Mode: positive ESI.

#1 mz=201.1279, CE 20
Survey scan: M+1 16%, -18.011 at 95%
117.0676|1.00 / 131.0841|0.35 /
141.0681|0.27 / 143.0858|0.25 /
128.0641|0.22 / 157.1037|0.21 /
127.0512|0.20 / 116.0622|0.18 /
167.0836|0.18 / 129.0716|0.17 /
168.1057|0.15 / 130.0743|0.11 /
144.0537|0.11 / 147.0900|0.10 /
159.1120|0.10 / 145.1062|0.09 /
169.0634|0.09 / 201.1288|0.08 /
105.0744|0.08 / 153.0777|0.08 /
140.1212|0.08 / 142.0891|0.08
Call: Ion formula C14H17O+; adduct and structure open. A better scan would help confirm this. Much of the strong signal is not assigned to this ion. Observed at 0.4 min.

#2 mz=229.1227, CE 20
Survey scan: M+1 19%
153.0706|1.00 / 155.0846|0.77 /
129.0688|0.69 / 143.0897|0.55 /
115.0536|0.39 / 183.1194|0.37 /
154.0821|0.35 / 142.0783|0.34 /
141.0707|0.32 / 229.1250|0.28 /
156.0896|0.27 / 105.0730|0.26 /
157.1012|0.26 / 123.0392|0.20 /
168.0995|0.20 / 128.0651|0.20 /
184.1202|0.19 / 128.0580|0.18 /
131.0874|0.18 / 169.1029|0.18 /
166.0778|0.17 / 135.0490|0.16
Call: Best ion formula, uncertain: C15H17O2+. A better scan would help confirm this. Observed at 0.4 min.

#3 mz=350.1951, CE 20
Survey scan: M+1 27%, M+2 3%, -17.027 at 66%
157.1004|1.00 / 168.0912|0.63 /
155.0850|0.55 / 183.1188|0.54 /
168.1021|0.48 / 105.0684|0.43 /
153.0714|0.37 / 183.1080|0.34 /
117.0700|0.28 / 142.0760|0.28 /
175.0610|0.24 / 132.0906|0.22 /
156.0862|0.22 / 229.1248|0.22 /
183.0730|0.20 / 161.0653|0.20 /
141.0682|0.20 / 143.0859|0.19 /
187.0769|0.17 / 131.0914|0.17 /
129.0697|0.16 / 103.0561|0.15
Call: Best ion formula, uncertain: C19H28NO5+. A better scan would help confirm this. Much of the strong signal is not assigned to this ion. Observed at 0.5 min.

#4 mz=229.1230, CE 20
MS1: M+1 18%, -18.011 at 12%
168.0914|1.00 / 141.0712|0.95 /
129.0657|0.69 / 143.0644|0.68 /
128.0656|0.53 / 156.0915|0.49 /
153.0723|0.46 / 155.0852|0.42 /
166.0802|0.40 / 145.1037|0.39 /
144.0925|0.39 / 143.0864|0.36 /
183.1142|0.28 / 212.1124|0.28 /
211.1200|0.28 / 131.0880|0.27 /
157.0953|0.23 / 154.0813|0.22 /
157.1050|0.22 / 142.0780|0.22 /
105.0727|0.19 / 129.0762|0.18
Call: Best ion formula, uncertain: C15H17O2+. Much of the strong signal is not assigned to this ion. Observed at 0.5 min.

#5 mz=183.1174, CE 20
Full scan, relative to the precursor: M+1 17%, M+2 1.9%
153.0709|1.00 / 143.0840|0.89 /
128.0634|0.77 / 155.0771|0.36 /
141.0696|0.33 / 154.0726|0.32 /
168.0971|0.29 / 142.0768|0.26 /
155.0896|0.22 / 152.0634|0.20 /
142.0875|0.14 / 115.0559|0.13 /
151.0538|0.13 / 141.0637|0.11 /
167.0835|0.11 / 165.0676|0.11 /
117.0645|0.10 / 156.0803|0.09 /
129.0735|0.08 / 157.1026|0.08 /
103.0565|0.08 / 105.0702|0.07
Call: Ion formula C14H15+; adduct and structure open. Possibly formed in the source. Observed at 0.4 min.

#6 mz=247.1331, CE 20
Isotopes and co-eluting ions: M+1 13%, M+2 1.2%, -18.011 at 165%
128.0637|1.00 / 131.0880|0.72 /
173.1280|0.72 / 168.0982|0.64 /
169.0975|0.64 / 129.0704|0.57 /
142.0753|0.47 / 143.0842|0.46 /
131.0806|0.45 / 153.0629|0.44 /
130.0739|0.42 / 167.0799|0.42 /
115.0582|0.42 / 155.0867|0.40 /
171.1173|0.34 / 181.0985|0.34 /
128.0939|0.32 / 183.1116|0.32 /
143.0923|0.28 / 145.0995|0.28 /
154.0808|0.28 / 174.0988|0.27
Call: Ion formula C15H19O3+; adduct and structure open. Much of the strong signal is not assigned to this ion. Observed at 0.5 min.

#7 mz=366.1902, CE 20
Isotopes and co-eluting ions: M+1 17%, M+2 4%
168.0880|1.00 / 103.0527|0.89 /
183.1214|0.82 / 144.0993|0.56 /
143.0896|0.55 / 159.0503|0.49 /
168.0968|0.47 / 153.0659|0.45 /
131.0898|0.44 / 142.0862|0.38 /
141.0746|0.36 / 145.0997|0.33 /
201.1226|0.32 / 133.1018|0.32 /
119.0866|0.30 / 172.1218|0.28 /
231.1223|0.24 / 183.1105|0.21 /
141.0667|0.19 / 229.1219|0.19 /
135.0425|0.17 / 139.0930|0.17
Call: Ion formula C19H28NO6+; adduct and structure open. Much of the strong signal is not assigned to this ion. Observed at 0.5 min.

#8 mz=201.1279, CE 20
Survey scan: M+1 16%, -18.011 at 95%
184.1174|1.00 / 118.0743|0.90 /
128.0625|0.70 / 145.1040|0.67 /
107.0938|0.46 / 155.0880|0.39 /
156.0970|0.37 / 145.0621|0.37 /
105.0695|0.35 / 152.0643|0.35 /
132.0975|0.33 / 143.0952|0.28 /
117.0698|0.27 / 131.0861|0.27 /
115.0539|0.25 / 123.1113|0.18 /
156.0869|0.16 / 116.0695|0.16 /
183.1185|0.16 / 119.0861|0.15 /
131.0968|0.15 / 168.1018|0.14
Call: Ion formula C14H17O+; adduct and structure open. A better scan would help confirm this. Much of the strong signal is not assigned to this ion. Observed at 0.4 min.

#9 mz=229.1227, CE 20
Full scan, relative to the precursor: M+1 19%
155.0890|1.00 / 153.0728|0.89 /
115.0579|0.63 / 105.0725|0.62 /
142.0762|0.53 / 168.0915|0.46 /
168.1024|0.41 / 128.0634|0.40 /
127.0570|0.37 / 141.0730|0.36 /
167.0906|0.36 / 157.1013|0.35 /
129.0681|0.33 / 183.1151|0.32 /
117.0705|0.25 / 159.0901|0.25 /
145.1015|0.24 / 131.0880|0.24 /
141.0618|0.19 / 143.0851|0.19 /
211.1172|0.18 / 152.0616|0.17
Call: Best ion formula, uncertain: C15H17O2+. Much of the strong signal is not assigned to this ion. Observed at 0.4 min.

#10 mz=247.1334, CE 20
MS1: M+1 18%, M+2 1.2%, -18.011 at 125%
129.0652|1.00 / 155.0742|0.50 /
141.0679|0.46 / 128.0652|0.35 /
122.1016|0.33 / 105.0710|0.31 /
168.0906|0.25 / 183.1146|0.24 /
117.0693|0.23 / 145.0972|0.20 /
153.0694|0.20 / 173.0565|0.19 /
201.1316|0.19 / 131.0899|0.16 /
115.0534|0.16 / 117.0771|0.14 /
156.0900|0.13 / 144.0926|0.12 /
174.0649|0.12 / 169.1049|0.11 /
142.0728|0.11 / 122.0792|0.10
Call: Ion formula C15H19O3+; adduct and structure open. Much of the strong signal is not assigned to this ion. Observed at 0.4 min.

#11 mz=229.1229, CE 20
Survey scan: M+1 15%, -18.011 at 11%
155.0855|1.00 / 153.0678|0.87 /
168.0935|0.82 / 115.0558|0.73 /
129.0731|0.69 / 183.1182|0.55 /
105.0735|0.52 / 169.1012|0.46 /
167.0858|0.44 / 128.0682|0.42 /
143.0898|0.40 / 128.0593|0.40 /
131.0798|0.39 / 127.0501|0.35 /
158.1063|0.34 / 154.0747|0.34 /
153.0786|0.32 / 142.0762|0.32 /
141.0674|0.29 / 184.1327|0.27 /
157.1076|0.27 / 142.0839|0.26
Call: Ion formula C15H17O2+; adduct and structure open. A better scan would help confirm this. Much of the strong signal is not assigned to this ion. Observed at 0.5 min.

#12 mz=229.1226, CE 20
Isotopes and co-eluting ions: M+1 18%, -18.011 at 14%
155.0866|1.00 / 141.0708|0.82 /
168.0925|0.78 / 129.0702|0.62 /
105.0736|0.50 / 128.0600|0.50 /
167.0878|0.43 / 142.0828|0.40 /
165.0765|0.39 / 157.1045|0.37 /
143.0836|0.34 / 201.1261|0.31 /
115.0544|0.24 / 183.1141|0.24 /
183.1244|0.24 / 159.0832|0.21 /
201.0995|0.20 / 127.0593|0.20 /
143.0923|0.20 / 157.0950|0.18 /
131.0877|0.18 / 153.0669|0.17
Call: Ion formula C15H17O2+; adduct and structure open. A better scan would help confirm this. Much of the strong signal is not assigned to this ion. Observed at 0.5 min.

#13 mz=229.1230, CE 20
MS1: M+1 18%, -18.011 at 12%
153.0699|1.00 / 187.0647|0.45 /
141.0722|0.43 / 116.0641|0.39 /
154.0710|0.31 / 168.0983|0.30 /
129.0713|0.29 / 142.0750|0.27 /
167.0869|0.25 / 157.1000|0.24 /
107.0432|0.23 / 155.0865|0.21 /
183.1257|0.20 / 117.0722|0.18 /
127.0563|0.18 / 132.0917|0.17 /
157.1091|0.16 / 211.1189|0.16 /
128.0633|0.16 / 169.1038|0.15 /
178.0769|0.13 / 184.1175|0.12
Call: Best ion formula, uncertain: C15H17O2+. Much of the strong signal is not assigned to this ion. Observed at 0.5 min.

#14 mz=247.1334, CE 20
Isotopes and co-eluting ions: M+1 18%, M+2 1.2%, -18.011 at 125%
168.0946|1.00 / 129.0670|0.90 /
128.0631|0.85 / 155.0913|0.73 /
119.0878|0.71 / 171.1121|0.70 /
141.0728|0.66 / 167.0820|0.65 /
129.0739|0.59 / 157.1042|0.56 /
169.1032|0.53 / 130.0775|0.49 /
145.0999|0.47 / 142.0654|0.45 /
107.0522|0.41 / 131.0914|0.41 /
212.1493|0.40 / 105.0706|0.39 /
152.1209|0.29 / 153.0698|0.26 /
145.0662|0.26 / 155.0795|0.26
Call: Best ion formula, uncertain: C15H19O3+. Much of the strong signal is not assigned to this ion. Observed at 0.4 min.

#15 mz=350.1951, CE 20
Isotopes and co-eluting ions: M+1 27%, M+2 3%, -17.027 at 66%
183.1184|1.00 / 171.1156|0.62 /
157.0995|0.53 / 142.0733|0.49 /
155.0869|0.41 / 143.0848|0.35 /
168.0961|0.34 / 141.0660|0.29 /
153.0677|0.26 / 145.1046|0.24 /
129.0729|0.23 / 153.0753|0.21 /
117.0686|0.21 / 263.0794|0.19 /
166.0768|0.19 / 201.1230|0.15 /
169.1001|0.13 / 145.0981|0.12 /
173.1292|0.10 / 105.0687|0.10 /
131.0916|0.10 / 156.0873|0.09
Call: Best ion formula, uncertain: C19H28NO5+. A better scan would help confirm this. Observed at 0.5 min.

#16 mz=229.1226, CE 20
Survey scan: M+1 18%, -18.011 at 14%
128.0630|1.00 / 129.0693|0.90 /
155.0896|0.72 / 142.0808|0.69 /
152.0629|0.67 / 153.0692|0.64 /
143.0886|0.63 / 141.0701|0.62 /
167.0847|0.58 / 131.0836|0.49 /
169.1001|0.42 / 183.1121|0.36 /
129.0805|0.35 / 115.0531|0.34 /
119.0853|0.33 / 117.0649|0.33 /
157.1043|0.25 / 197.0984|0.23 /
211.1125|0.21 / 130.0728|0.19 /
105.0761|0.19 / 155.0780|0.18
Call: Ion formula C15H17O2+; adduct and structure open. Much of the strong signal is not assigned to this ion. Observed at 0.5 min.

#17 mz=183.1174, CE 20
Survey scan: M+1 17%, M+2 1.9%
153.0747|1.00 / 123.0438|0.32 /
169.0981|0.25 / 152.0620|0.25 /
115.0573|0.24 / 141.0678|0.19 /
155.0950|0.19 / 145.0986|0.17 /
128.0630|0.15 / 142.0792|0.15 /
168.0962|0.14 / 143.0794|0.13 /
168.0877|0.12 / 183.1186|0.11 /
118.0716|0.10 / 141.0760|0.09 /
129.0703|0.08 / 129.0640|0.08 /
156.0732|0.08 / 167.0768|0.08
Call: Ion formula C14H15+; adduct and structure open. Possibly formed in the source. Much of the strong signal is not assigned to this ion. Observed at 0.4 min.

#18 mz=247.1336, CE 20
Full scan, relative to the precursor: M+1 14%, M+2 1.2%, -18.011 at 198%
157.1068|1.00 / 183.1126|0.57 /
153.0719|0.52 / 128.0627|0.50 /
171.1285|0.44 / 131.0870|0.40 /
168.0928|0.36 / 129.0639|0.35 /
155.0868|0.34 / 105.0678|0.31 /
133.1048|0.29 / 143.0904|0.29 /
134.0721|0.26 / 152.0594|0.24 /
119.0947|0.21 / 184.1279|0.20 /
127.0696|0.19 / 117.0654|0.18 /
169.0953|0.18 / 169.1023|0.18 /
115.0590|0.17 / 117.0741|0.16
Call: Best ion formula, uncertain: C15H19O3+. Much of the strong signal is not assigned to this ion. Observed at 0.5 min.

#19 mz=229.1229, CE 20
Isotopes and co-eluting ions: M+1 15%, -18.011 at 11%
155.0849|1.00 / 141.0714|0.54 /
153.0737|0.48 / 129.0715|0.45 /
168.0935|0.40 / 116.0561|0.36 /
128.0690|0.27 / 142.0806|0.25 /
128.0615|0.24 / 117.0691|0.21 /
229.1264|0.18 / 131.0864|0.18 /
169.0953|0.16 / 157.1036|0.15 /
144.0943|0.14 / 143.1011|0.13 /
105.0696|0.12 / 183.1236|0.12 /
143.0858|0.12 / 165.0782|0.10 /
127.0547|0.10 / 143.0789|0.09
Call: Ion formula C15H17O2+; adduct and structure open. A better scan would help confirm this. Much of the strong signal is not assigned to this ion. Observed at 0.5 min.

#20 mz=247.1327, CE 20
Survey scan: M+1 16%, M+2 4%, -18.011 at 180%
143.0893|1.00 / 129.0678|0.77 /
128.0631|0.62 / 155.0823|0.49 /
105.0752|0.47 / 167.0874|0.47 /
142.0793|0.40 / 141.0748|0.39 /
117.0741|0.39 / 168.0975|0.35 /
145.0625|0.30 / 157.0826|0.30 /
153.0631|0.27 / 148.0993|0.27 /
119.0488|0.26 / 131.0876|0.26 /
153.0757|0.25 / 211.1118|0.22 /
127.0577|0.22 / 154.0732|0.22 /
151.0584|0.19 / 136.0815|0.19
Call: Ion formula C15H19O3+; adduct and structure open. Much of the strong signal is not assigned to this ion. Observed at 0.5 min.

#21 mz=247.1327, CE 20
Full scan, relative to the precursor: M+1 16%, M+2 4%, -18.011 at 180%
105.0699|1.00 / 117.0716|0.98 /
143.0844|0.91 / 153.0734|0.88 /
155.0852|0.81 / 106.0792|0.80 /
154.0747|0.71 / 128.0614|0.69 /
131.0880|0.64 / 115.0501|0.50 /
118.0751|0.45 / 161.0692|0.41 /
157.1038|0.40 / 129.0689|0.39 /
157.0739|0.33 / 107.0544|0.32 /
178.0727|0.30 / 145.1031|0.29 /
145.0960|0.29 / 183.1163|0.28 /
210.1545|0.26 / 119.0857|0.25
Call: Ion formula C15H19O3+; adduct and structure open. Much of the strong signal is not assigned to this ion. Observed at 0.5 min.

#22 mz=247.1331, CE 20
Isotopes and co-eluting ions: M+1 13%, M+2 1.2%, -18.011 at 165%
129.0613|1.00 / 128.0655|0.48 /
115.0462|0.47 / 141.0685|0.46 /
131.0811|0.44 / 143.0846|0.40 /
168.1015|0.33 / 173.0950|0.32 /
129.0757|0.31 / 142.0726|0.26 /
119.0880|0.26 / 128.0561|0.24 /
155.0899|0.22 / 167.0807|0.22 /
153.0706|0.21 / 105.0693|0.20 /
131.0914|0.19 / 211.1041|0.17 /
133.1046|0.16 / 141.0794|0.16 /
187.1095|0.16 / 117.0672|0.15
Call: Best ion formula, uncertain: C15H19O3+. Much of the strong signal is not assigned to this ion. Observed at 0.5 min.

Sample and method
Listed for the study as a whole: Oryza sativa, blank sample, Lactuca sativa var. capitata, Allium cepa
Mass spectrometer: Waters Xevo G2 Q-Tof
Sample: growth med: soil (promix and vermiculite); cultivar: Ooura futogobou; tissue: leaf, stem; organism: Arctium lappa
Project: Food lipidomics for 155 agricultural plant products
